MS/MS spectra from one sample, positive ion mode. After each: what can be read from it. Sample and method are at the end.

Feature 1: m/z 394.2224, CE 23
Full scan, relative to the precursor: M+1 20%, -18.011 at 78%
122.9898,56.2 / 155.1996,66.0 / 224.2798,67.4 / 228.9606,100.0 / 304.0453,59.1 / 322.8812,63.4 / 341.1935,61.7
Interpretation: Tentative composition C21H32NO6+. This scan alone may not settle the call. RT = 15.6 min

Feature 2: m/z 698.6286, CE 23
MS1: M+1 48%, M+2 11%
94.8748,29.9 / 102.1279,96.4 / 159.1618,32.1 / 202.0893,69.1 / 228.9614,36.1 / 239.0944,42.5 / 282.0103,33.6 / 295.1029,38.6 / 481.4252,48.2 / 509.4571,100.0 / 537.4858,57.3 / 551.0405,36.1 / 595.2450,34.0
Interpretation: Tentative composition C42H84NO6+. RT = 15.6 min

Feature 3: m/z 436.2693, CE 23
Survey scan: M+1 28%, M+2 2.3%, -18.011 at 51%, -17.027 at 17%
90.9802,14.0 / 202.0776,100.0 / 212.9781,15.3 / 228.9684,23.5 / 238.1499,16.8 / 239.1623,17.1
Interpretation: Tentative composition C24H38NO6+. This scan alone may not settle the call. RT = 15.7 min.
Peak assignments: 202.0776: C16H10+•

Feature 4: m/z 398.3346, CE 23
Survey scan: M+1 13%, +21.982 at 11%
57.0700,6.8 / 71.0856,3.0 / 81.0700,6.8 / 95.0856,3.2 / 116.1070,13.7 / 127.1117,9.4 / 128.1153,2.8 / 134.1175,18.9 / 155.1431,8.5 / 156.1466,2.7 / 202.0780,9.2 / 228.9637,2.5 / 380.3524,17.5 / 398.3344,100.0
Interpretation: Ion formula C24H45O4+; adduct and structure open. What was isolated is the M+1 isotope of that ion. RT = 15.7 min

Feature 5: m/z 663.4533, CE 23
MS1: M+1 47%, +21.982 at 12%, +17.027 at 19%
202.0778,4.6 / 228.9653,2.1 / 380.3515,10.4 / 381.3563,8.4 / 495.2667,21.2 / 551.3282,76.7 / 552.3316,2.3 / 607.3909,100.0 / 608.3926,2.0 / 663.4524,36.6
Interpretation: Likely Tris(2,4-di-tert-butylphenyl)phosphate, CC(C)(C)c1ccc(OP(=O)(Oc2ccc(C(C)(C)C)cc2C(C)(C)C)Oc2ccc(C(C)(C)C)cc2C(C)(C)C)c(C(C)(C)C)c1 (C42H63O4P, [M+H]+). Likely class: Organic phosphoric acids and derivatives. RT = 15.7 min.
Peak assignments: 495.2667: C30H40O4P+ (loss of C12H24); 551.3282: C34H48O4P+ (loss of C8H16); 607.3909: C38H56O4P+ (loss of C4H8); 663.4524: C42H64O4P+ precursor
Chance of each structure for C42H63O4P [M+H]+: Tris(2,4-di-tert-butylphenyl)phosphate, CC(C)(C)c1ccc(OP(=O)(Oc2ccc(C(C)(C)C)cc2C(C)(C)C)Oc2ccc(C(C)(C)C)cc2C(C)(C)C)c(C(C)(C)C)c1: 78%; not listed: 22%

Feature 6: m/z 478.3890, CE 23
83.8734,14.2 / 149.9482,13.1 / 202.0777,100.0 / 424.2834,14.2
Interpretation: Tentative composition C29H52NO4+. The spectrum may be mixed. RT = 15.7 min

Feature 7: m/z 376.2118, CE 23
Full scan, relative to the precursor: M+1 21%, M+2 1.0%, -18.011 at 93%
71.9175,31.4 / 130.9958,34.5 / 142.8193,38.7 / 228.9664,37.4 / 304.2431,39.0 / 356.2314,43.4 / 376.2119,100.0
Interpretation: Tentative composition C21H30NO5+. This scan alone may not settle the call. Much of the strong signal is not assigned to this ion. RT = 15.7 min

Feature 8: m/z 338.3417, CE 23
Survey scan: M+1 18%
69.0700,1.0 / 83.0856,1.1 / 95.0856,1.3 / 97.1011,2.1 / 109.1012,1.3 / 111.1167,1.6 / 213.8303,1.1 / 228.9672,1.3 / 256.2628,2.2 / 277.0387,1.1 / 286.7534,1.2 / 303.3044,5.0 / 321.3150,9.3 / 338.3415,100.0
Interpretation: A weak lead: FA 22:1 amide, C22H43NO, [M+H]+. RT = 15.7 min.
Peak assignments: 69.0700: C5H9+; 83.0856: C6H11+; 95.0856: C7H11+; 97.1011: C7H13+; 109.1012: C8H13+; 111.1167: C8H15+; 256.2628: C16H34NO+ (loss of C6H10); 303.3044: C22H39+ (loss of H2O + NH3); 321.3150: C22H41O+ (loss of NH3); 338.3415: C22H44NO+ precursor

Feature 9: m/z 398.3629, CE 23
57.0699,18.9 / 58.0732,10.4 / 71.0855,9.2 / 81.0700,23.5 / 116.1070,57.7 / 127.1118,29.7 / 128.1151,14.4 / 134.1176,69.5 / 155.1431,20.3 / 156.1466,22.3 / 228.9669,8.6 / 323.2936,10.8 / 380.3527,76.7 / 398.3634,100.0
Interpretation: A weak lead: FA 18:1 amide of diisopropanolamine, C24H47NO3, [M+H]+. The spectrum may be mixed. RT = 15.7 min.
Peak assignments: 57.0699: C4H9+; 71.0855: C5H11+; 81.0700: C6H9+; 116.1070: C6H14NO+; 127.1118: C8H15O+; 134.1176: C6H16NO2+; 155.1431: C10H19O+; 323.2936: C21H39O2+ (loss of C3H9NO); 380.3527: C24H46NO2+ (loss of H2O); 398.3634: C24H48NO3+ precursor

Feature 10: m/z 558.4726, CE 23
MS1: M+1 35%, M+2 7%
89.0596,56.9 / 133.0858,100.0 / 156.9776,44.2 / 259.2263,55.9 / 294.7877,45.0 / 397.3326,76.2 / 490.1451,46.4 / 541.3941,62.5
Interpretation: Tentative composition C32H64NO6+. RT = 15.7 min

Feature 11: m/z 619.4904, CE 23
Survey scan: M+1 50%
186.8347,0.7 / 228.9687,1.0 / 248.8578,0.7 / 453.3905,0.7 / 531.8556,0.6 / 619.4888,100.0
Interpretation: Tentative composition C36H68NaO6+. RT = 15.7 min

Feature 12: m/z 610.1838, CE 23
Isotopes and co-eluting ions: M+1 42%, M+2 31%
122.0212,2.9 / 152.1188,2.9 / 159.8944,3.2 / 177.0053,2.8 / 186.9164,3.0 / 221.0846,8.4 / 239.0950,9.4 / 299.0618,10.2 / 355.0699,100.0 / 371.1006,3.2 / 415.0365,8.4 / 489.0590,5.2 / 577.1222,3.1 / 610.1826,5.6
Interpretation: Reads as siloxane background ion. RT = 15.7 min

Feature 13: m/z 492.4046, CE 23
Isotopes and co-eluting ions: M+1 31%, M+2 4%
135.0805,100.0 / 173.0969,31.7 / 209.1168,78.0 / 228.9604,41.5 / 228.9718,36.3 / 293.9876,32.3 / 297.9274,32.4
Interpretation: Tentative composition C30H54NO4+. RT = 15.7 min.
Peak assignments: 135.0805: C9H11O+; 173.0969: C12H13O+; 209.1168: C12H17O3+

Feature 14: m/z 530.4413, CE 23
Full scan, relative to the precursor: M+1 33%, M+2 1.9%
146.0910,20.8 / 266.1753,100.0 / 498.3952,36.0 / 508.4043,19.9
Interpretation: Tentative composition C30H60NO6+. RT = 15.7 min.
Peak assignments: 266.1753: C15H24NO3+

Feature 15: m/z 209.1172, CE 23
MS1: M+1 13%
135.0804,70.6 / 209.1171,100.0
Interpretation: Likely formula C12H16O3 ([M+H]+, ion C12H17O3+). RT = 15.7 min.
Peak assignments: 135.0804: C9H11O+ (loss of C3H6O2); 209.1171: C12H17O3+ precursor

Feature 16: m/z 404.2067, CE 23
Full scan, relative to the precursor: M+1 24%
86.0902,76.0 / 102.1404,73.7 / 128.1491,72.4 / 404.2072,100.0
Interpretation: Tentative composition C22H30NO6+. Much of the strong signal is not assigned to this ion. RT = 15.7 min

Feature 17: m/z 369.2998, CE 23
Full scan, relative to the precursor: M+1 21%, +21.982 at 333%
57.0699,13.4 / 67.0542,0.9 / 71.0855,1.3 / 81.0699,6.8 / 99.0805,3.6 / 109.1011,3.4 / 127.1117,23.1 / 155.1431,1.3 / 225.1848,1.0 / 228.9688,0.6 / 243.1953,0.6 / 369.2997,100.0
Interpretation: Tentative composition C22H41O4+. RT = 15.8 min.
Peak assignments: 57.0699: C4H9+; 67.0542: C5H7+; 71.0855: C5H11+; 81.0699: C6H9+; 99.0805: C6H11O+; 109.1011: C8H13+; 127.1117: C8H15O+; 155.1431: C10H19O+; 225.1848: C14H25O2+ (loss of C8H16O2); 369.2997: C22H41O4+ precursor

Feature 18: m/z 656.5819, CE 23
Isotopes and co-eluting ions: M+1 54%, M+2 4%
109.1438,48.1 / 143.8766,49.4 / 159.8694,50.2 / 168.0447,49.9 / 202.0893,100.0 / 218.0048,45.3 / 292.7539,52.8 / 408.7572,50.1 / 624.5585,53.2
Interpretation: Tentative composition C39H78NO6+. Much of the strong signal is not assigned to this ion. RT = 15.8 min

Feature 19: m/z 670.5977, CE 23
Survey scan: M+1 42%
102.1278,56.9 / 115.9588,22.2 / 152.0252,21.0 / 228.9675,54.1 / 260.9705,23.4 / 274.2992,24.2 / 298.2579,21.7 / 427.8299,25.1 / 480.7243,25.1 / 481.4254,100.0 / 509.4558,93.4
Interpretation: Tentative composition C40H80NO6+. Likely class: Glycerolipids. RT = 15.8 min.
Peak assignments: 481.4254: C30H57O4+ (loss of C10H23NO2); 509.4558: C32H61O4+ (loss of C8H19NO2)

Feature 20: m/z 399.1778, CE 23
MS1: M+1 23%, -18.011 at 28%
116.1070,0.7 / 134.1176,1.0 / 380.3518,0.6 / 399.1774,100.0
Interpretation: Tentative composition C21H28NaO6+. Another ion of the same compound would help confirm this. RT = 15.8 min

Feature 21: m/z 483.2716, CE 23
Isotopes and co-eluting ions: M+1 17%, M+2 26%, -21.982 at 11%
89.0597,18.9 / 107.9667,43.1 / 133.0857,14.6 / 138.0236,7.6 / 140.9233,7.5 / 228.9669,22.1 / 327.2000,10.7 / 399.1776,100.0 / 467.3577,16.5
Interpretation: Tentative composition C27H40NaO6+. Another ion of the same compound would help confirm this. RT = 15.8 min.
Peak assignments: 399.1776: C21H28NaO6+ (loss of C6H12)

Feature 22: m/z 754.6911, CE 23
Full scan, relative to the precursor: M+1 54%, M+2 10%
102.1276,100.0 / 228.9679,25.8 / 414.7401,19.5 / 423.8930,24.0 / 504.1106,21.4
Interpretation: Tentative composition C46H92NO6+. RT = 15.8 min

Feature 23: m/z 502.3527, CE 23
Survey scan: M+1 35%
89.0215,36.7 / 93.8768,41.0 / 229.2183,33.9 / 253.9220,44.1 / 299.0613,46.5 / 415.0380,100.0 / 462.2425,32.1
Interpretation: Reads as siloxane background ion. This scan alone may not settle the call. RT = 15.8 min

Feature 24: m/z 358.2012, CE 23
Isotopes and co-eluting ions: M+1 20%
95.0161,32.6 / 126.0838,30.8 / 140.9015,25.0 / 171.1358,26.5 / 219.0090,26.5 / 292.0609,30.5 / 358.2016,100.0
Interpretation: Tentative composition C21H28NO4+. This scan alone may not settle the call. RT = 15.8 min

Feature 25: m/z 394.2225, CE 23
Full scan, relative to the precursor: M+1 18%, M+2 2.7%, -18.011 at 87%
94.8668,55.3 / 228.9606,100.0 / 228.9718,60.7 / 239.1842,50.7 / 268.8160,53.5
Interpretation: Tentative composition C21H32NO6+. This scan alone may not settle the call. RT = 15.8 min

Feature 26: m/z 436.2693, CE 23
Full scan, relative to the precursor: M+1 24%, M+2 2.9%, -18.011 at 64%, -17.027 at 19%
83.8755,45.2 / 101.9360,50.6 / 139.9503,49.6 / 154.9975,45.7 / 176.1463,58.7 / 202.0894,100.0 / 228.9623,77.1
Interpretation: Tentative composition C24H38NO6+. This scan alone may not settle the call. Much of the strong signal is not assigned to this ion. RT = 15.8 min

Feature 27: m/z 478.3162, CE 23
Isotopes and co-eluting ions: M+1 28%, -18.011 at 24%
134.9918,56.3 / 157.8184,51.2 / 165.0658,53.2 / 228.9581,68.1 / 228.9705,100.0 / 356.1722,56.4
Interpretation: Tentative composition C27H44NO6+. This scan alone may not settle the call. Much of the strong signal is not assigned to this ion. RT = 15.8 min

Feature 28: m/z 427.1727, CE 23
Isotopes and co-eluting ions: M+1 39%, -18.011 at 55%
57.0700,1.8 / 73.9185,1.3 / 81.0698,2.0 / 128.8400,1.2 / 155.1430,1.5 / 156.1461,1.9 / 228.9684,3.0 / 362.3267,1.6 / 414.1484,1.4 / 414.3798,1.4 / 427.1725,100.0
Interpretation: Tentative composition C22H28NaO7+. Another ion of the same compound would help confirm this. RT = 15.8 min

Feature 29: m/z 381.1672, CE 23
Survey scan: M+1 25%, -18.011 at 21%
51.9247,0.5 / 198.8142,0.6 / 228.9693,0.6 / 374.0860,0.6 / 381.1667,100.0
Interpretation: Tentative composition C21H26NaO5+. Another ion of the same compound would help confirm this. RT = 15.9 min

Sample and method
Source: Homo sapiens
MS platform: Thermo Orbitrap Exploris 240
Material: cultured fibroblast cells
Strain: HFF-hTERT fibroblasts
Time: 72 hours post infection
Treatment: HCMV infection (TB40/E-GFP)
Sample: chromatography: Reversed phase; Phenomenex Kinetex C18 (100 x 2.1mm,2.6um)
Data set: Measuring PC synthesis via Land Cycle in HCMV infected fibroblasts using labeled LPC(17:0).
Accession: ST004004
